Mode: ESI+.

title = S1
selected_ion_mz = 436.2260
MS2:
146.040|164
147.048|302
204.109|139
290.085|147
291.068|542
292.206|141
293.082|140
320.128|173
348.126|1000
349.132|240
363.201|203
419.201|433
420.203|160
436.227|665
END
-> Ion C25H30N3O4+, likely [M+H]+ of C25H29N3O4; structure open. Retention 3.6 min.
Candidates for C25H29N3O4 [M+H]+, with the chance of each: Cadabicine, O=C1C=Cc2ccc(O)c(c2)Oc2ccc(cc2)C=CC(=O)NCCCNCCCCN1 (0.18) | O=C1C=Cc2ccc(cc2)Oc2cc(ccc2O)C=CC(=O)NCCCNCCCCN1 (in silico) (0.08) | not listed (0.74)
Peak formulas, by exact mass: 290.085: C18H12NO3+ | 291.068: C18H11O4+ | 293.082: C18H13O4+ | 320.128: C20H18NO3+ | 348.126: C21H18NO4+ | 363.201: C24H27O3+ | 419.201: C25H27N2O4+ | 436.227: precursor

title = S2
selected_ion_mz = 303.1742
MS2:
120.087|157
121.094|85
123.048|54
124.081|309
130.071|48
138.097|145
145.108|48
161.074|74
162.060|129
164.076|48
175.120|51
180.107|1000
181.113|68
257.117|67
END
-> Ion formula probably C17H23N2O3+. This scan alone may not settle the call. Some main peaks are unassigned, so the spectrum may be mixed. Retention 3.7 min.

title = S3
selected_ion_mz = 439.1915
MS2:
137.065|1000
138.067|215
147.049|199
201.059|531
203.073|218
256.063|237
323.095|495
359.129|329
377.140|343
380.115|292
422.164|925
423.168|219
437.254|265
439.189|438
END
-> Ion formula probably C24H27N2O6+. This scan alone may not settle the call. Retention 3.7 min.
Peak formulas, by exact mass: 203.073: C12H11O3+ | 256.063: C14H10NO4+ | 323.095: C19H15O5+ | 377.140: C23H21O5+ | 380.115: C21H18NO6+ | 422.164: C24H24NO6+ | 439.189: precursor

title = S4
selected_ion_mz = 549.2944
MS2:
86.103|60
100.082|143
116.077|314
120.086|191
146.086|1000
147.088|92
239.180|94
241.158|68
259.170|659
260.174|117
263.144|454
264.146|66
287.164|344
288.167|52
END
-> Ion formula probably C27H41N4O8+. Retention 3.8 min.

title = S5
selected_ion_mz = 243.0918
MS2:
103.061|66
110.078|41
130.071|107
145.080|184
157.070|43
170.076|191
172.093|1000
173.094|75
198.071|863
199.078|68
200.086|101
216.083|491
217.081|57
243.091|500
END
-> Ion formula probably C17H11N2+. Possibly formed in the source. Some main peaks are unassigned, so the spectrum may be mixed. Retention 3.8 min.

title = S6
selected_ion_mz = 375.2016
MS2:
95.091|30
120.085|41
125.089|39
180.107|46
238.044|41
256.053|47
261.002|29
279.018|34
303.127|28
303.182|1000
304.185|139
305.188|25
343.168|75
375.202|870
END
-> Ion C16H32NaO8+, likely [M+Na]+ of C16H32O8; structure open. Likely class: Carboxylic acids and derivatives. This scan alone may not settle the call. Retention 3.9 min.
Candidates for C16H32O8 [M+Na]+, with the chance of each: CCCOCCOCCOCCOCCOCCOCCC(=O)O (0.09) | CC(C)OCCOCCOCCOCCOCCOCCC(=O)O (0.04) | not listed (0.87)

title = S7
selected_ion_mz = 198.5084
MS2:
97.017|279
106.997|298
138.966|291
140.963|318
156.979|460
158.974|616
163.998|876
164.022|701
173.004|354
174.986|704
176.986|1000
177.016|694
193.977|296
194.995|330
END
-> Likely inorganic or metal-containing ion. This scan alone may not settle the call. Retention 4.0 min.

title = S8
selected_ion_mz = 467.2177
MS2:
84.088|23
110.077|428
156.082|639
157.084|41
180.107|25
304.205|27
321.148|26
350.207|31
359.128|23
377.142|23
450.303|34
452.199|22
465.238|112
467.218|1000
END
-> Ion formula probably C24H32N2NaO6+. Another ion of the same compound would help confirm this. Retention 4.0 min.
Peak formulas, by exact mass: 156.082: C11H10N+ | 467.218: precursor

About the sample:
Organism or sample type: Mus musculus
Instrument: impact
Study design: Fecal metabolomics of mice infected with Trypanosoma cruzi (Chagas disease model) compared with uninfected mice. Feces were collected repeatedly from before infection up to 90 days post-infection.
Sample: material: feces; extract: 50% methanol; method: LC-MS C18 positive ESI, maXis Impact; time: day 49 post-infection; latitude and longitude as deposited: 32.84 N, 117.26 W; treatment: Trypanosoma cruzi infection (CL+Luc); health: Chagas disease (infected); infection phase: post
MassIVE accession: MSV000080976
